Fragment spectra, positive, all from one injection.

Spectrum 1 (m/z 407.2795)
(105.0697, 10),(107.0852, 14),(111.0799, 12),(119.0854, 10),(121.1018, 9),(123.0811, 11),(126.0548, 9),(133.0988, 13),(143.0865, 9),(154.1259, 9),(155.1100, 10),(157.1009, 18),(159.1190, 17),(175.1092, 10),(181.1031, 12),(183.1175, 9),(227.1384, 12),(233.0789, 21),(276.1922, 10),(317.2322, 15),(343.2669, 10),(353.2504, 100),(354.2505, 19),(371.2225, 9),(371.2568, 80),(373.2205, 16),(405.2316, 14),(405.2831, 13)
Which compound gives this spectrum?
Likely formula C24H38O5 ([M+H]+, ion C24H39O5+). Eluted at 199 s.

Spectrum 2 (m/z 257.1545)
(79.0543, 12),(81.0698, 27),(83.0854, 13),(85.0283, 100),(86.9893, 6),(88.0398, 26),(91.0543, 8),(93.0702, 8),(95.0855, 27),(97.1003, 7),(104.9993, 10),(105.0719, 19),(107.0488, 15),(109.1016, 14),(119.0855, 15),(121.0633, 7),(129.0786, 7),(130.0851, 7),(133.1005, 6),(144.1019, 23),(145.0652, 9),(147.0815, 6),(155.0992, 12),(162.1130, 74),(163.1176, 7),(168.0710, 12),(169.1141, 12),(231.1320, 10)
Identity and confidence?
Ion formula probably C17H21O2+. This scan alone may not settle the call. (p = 0.80). Eluted at 200 s.
Peak assignments: 147.0815 C10H11O+; 145.0652 C10H9O+; 119.0855 C9H11+; 109.1016 C8H13+; 107.0488 C7H7O+; 95.0855 C7H11+; 93.0702 C7H9+; 91.0543 C7H7+; 85.0283 C4H5O2+; 83.0854 C6H11+; 81.0698 C6H9+; 79.0543 C6H7+

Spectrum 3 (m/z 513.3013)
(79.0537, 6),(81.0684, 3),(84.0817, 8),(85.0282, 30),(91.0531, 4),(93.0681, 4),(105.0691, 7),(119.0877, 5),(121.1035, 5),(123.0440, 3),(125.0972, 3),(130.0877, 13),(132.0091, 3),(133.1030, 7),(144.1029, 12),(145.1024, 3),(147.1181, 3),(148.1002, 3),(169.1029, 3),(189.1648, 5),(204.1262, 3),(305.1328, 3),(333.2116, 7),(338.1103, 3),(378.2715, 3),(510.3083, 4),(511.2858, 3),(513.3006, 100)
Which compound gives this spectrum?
Fragments with one fitting formula: 147.1181 C11H15+, 145.1024 C11H13+, 144.1029 C7H14NO2+, 125.0972 C8H13O+, 85.0282 C4H5O2+, 84.0817 C5H10N+. No confident formula. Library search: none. Eluted at 200 s.

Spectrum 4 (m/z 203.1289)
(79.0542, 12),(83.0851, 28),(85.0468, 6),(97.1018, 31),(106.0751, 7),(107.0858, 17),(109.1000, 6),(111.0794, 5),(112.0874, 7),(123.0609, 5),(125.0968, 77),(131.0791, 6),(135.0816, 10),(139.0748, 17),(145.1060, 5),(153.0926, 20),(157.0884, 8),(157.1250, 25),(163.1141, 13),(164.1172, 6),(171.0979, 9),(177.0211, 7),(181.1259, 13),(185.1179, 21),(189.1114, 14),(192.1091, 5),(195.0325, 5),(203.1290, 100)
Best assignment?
Ion formula C10H19O4+; adduct and structure open. This scan alone may not settle the call. (p = 0.97). Eluted at 203 s.
Chance of each structure for C10H18O4 [M+H]+: COC(=O)CCCCCCCC(=O)O 13%; 8-methoxy-6-methyl-8-oxooctanoic acid, COC(=O)CC(C)CCCCC(=O)O 3%; methyl 3-(2-hydroxyethyl)-4-(hydroxymethyl)hex-4-enoate, CC=C(CO)C(CCO)CC(=O)OC 3%; other 81%
Peak assignments: 203.1290 C10H19O4+ precursor; 185.1179 C10H17O3+ loss of H2O; 153.0926 C9H13O2+ loss of CH6O2; 135.0816 C9H11O+ loss of CH8O3; 125.0968 C8H13O+ loss of C2H6O3; 107.0858 C8H11+ loss of C2H8O4; 97.1018 C7H13+; 83.0851 C6H11+; 79.0542 C6H7+

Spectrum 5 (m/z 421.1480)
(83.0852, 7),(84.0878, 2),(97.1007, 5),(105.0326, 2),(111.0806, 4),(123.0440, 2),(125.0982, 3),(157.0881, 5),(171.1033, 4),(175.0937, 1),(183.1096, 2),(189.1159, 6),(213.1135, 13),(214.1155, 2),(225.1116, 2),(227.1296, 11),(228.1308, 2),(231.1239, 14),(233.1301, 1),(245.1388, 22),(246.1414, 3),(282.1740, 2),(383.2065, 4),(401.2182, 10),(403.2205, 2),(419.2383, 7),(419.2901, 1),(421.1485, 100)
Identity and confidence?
Likely formula C19H26O9 ([M+Na]+, ion C19H26NaO9+). Likely class: Benzene and substituted derivatives. This ion alone may not settle the call. (p = 0.84). Eluted at 204 s.
Peak assignments: 421.1485 C19H26NaO9+ precursor; 245.1388 C12H21O5+; 231.1239 C11H19O5+; 227.1296 C12H19O4+; 225.1116 C10H18NaO4+; 213.1135 C11H17O4+; 123.0440 C7H7O2+; 111.0806 C7H11O+; 97.1007 C7H13+; 83.0852 C6H11+

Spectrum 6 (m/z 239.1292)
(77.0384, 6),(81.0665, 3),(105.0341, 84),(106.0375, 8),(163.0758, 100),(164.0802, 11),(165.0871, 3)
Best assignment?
Likely formula C13H18O4 ([M+H]+, ion C13H19O4+). Likely class: Benzene and substituted derivatives. This scan alone may not settle the call. (p = 0.93). Eluted at 207 s.
Chance of each structure for C13H18O4 [M+H]+: 1-(2-hydroxypropoxy)propan-2-yl benzoate, CC(O)COCC(C)OC(=O)c1ccccc1 17%; 1-(1-hydroxypropan-2-yloxy)propan-2-yl benzoate, CC(CO)OCC(C)OC(=O)c1ccccc1 8%; 2-(2-hydroxypropoxy)propyl benzoate, CC(O)COC(C)COC(=O)c1ccccc1 8%; 3-(3-hydroxypropoxy)propyl benzoate, O=C(OCCCOCCCO)c1ccccc1 5%; 2-(1-hydroxypropan-2-yloxy)propyl benzoate, CC(CO)OC(C)COC(=O)c1ccccc1 4%; other 58%
Peak assignments: 163.0758 C10H11O2+ loss of C3H8O2; 105.0341 C7H5O+; 77.0384 C6H5+

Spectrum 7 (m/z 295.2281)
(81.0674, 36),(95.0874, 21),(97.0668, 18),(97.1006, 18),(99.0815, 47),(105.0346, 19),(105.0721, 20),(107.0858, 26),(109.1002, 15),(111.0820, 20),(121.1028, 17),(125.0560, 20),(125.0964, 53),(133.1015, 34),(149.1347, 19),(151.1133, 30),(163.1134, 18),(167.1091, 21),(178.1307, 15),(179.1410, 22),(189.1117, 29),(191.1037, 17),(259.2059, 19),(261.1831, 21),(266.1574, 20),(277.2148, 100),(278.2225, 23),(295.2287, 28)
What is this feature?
Ion formula C18H31O3+; adduct and structure open. Eluted at 208 s.

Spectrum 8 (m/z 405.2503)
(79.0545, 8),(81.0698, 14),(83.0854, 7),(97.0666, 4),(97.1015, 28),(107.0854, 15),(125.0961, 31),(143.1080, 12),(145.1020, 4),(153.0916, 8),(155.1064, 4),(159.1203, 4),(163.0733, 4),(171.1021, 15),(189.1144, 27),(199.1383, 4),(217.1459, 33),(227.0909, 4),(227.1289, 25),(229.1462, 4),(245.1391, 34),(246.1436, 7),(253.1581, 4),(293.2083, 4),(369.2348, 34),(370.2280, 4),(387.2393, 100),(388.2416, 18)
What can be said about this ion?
Ion formula probably C20H37O8+. Eluted at 209 s.
Peak assignments: 387.2393 C20H35O7+ loss of H2O; 245.1391 C12H21O5+; 227.1289 C12H19O4+; 171.1021 C9H15O3+; 153.0916 C9H13O2+; 143.1080 C8H15O2+; 125.0961 C8H13O+; 107.0854 C8H11+; 97.1015 C7H13+; 83.0854 C6H11+; 81.0698 C6H9+; 79.0545 C6H7+

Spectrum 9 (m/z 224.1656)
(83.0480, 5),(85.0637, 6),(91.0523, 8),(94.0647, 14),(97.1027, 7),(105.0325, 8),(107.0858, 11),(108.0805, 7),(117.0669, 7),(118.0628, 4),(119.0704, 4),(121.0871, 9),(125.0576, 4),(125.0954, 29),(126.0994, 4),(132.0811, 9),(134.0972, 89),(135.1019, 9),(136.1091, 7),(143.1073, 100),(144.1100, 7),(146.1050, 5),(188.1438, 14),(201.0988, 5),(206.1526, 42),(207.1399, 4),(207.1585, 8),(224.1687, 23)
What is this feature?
Likely formula C13H21NO2 ([M+H]+, ion C13H22NO2+). This scan alone may not settle the call. (p = 0.92). Eluted at 212 s.
Peak assignments: 188.1438 C13H18N+ loss of 2 H2O; 143.1073 C8H15O2+ loss of C5H7N; 134.0972 C9H12N+ loss of C4H10O2; 108.0805 C7H10N+; 107.0858 C8H11+; 94.0647 C6H8N+

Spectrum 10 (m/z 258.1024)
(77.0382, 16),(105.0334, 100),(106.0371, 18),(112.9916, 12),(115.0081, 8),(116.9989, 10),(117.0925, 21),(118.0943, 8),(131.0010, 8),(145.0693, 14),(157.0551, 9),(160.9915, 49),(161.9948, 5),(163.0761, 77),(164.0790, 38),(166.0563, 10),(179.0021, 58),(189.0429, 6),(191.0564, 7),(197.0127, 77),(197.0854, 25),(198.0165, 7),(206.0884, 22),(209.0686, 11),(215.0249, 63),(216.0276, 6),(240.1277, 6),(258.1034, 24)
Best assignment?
Likely calcium adduct ion: CaC10H20NO4+. (p = 0.52). Eluted at 212 s.

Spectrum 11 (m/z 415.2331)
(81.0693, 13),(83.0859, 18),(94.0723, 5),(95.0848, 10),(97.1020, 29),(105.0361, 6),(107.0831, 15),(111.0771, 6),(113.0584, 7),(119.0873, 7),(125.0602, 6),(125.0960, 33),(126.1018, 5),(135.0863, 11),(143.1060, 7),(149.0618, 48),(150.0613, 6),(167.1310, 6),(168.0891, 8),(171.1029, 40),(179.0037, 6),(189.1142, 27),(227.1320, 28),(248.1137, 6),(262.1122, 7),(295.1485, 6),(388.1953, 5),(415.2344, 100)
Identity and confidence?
Ion formula probably C21H35O8+. This scan alone may not settle the call. Eluted at 214 s.

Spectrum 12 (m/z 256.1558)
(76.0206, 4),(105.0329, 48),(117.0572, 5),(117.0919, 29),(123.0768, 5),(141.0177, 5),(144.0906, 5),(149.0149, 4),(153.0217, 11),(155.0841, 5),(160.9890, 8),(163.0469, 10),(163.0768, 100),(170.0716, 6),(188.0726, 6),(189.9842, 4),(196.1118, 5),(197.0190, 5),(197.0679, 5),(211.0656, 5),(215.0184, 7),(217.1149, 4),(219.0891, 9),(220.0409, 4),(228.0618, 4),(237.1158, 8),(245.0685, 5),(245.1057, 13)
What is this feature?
Ion formula probably C13H22NO4+. (p = 0.72). Eluted at 214 s.
Peak assignments: 163.0768 C10H11O2+ loss of C3H11NO2; 117.0919 C6H13O2+; 105.0329 C7H5O+

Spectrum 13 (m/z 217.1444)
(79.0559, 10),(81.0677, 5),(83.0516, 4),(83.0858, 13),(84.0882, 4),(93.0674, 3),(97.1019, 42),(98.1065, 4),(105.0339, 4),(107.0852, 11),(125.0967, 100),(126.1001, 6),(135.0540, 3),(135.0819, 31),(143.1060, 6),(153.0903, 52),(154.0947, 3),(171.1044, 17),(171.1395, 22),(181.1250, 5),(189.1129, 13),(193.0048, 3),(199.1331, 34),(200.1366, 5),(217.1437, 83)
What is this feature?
[M+H]+ of C11H20O4; best candidate, uncertain: azelaic acid monoethyl ester, CCOC(=O)CCCCCCCC(=O)O. This scan alone may not settle the call. (p = 0.65). Eluted at 218 s.
Chance of each structure for C11H20O4 [M+H]+: azelaic acid monoethyl ester, CCOC(=O)CCCCCCCC(=O)O 65%; other 35%
Peak assignments: 217.1437 C11H21O4+ precursor; 199.1331 C11H19O3+ loss of H2O; 189.1129 C9H17O4+ loss of C2H4; 171.1395 C10H19O2+ loss of CH2O2; 135.0819 C9H11O+ loss of C2H10O3; 125.0967 C8H13O+ loss of C3H8O3; 107.0852 C8H11+; 97.1019 C7H13+; 83.0858 C6H11+

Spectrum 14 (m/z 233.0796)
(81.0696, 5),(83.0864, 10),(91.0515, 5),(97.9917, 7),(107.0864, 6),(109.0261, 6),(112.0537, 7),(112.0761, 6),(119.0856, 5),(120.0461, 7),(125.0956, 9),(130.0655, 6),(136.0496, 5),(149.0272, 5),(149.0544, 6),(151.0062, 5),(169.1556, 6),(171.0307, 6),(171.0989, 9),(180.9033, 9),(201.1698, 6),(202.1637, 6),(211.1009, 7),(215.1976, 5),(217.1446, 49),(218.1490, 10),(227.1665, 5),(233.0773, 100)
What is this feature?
Fragments with one fitting formula: 130.0655 C9H8N+, 119.0856 C9H11+, 112.0761 C6H10NO+, 107.0864 C8H11+, 83.0864 C6H11+, 81.0696 C6H9+. No confident formula. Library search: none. Eluted at 219 s.

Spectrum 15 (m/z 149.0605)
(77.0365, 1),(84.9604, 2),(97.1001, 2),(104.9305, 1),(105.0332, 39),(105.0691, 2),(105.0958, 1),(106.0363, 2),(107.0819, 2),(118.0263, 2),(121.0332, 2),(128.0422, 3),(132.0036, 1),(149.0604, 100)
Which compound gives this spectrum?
Likely formula C9H8O2 ([M+H]+, ion C9H9O2+). (p = 0.90). Eluted at 219 s.
Chance of each structure for C9H8O2 [M+H]+: Vinyl benzoate, C=COC(=O)c1ccccc1 11%; Cinnamic acid, O=C(O)C=Cc1ccccc1 7%; other 82%
Peak assignments: 149.0604 C9H9O2+ precursor; 105.0332 C7H5O+ loss of C2H4O

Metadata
Organism or sample type: Homo sapiens
Mass spectrometer: maXis
Recent antibiotic use: <1 week
Extract: ethanol extraction
Clinical group: rotavirus vaccine non-responder
Material: stool
Title: CMI - UVA Fecal Metabolomics 10.11.2018
